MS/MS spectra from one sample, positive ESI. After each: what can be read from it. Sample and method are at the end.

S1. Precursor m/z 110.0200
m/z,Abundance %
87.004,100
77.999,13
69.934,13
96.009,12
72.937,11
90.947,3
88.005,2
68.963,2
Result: Probably not a sample metabolite as such: magnesium adduct ion, MgC2H4N3O+. A better scan would help confirm this. tR 740 s.

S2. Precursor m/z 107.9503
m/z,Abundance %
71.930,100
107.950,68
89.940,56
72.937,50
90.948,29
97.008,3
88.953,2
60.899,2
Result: Likely inorganic or metal-containing ion. tR 742 s.

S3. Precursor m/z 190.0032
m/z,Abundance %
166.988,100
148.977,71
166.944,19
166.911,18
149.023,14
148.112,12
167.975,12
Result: Likely inorganic or metal-containing ion. A better scan would help confirm this. tR 731 s.

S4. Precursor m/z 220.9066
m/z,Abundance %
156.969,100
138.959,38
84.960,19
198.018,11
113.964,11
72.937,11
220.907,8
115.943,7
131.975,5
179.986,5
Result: Likely inorganic or metal-containing ion. tR 732 s.

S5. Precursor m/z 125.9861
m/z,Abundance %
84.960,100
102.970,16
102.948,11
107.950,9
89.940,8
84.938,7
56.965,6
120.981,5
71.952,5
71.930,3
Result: Likely inorganic or metal-containing ion. tR 741 s.

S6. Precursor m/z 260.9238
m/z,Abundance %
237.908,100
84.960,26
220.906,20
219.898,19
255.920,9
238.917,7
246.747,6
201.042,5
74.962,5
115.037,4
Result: Likely inorganic or metal-containing ion. tR 734 s.

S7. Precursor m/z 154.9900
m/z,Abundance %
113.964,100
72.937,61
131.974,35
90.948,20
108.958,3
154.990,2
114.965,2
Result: Likely inorganic or metal-containing ion. tR 738 s.

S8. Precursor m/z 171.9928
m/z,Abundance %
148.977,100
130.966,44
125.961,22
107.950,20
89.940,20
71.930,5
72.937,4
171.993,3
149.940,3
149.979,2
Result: Likely inorganic or metal-containing ion. tR 731 s.

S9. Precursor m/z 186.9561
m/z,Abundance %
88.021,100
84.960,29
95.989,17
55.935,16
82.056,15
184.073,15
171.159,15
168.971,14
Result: Likely inorganic or metal-containing ion. A better scan would help confirm this. tR 733 s.

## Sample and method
Organism: Rattus
Mass spectrometer: Q Exactive
Preparation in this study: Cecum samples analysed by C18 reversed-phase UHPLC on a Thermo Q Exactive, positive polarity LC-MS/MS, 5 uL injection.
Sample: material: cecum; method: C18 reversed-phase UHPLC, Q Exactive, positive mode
Project: SEED - Rat Cecum
